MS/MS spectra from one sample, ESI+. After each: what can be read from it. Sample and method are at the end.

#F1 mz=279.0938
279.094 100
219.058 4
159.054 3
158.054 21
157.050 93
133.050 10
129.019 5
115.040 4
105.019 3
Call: Ion formula probably C18H16OP+. Much of the strong signal is not assigned to this ion. Eluted at 3.7 min.

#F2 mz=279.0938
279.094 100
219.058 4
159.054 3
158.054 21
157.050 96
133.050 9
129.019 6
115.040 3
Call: Ion formula probably C18H16OP+. Much of the strong signal is not assigned to this ion. Eluted at 3.2 min.

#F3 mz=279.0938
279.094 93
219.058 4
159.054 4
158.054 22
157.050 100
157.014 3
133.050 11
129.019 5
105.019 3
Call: Ion formula probably C18H16OP+. Much of the strong signal is not assigned to this ion. Eluted at 4.8 min.

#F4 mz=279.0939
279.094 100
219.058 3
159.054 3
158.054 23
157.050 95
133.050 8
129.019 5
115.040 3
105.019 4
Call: Ion formula probably C18H16OP+. Much of the strong signal is not assigned to this ion. Eluted at 4.1 min.

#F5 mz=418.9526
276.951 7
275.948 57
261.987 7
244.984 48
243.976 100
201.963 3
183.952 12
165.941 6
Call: Likely inorganic or metal-containing ion. Eluted at 1.5 min.

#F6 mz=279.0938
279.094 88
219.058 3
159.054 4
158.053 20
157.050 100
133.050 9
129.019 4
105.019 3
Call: Ion formula probably C18H16OP+. Much of the strong signal is not assigned to this ion. Eluted at 4.4 min.

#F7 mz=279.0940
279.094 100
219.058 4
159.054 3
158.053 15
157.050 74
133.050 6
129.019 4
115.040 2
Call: Ion formula probably C18H16OP+. Eluted at 0.6 min.

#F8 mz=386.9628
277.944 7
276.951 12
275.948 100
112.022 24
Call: Likely inorganic or metal-containing ion. Eluted at 1.5 min.

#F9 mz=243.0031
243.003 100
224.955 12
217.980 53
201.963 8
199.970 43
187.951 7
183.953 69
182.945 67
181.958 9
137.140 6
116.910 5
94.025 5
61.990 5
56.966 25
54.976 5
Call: Likely inorganic or metal-containing ion. Eluted at 1.5 min.

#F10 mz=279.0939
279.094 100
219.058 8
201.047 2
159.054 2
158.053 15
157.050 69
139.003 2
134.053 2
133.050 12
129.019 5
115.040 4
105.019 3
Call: Ion formula probably C18H16OP+. Eluted at 1.5 min.

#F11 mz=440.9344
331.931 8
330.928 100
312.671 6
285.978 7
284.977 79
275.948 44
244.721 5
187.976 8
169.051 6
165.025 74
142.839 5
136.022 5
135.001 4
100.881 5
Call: Likely inorganic or metal-containing ion. Eluted at 1.5 min.

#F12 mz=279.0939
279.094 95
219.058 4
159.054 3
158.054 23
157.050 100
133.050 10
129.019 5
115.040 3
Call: Ion formula probably C18H16OP+. Much of the strong signal is not assigned to this ion. Eluted at 2.5 min.

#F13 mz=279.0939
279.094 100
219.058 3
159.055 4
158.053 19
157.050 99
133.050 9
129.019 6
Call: Ion formula probably C18H16OP+. Much of the strong signal is not assigned to this ion. Eluted at 2.8 min.

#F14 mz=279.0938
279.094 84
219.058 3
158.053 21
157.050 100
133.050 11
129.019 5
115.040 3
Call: Ion formula probably C18H16OP+. Much of the strong signal is not assigned to this ion. Eluted at 5.2 min.

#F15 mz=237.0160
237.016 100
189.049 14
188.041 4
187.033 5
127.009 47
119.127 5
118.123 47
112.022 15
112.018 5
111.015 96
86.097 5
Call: Ion C10H9N2OS2+, likely [M+H]+ of C10H8N2OS2; structure open. Class: Pyridines and derivatives. Eluted at 1.5 min.
Possible structures for C10H8N2OS2 [M+H]+ (probability): 2-pyridin-2-ylsulfinylsulfanylpyridine, [O-][S+](Sc1ccccn1)c1ccccn1 (0.43) | 1-oxido-2-(pyridin-2-yldisulfanyl)pyridin-1-ium, [O-][n+]1ccccc1SSc1ccccn1 (0.07) | 4-pyridin-4-ylsulfinylsulfanylpyridine, O=S(Sc1ccncc1)c1ccncc1 (0.04) | none of these (0.46)
Peak assignments: 111.015 C5H5NS+• | 112.022 C5H6NS+ loss of C5H3NOS | 127.009 C5H5NOS+• | 187.033 C10H7N2S+ loss of H2OS | 189.049 C10H9N2S+ loss of OS | 237.016 C10H9N2OS2+ precursor

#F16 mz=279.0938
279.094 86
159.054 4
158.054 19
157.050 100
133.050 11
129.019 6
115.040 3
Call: Ion formula probably C18H16OP+. Much of the strong signal is not assigned to this ion. Eluted at 6.1 min.

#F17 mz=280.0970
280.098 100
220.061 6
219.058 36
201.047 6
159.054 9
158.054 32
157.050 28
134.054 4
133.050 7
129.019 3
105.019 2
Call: Ion formula probably C18H16OP+. What was isolated is the M+1 isotope of that ion. Eluted at 0.2 min.

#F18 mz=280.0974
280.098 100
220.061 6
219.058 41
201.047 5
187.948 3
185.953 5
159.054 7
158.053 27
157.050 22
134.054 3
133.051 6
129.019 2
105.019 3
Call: Ion formula probably C18H16OP+. What was isolated is the M+1 isotope of that ion. Eluted at 1.5 min.

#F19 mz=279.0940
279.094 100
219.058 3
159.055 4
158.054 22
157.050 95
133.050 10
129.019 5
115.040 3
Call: Ion formula probably C18H16OP+. Much of the strong signal is not assigned to this ion. Eluted at 2.1 min.

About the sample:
Sample origin: Homo sapiens
Instrument: Q Exactive
Material: cultured cells
Project: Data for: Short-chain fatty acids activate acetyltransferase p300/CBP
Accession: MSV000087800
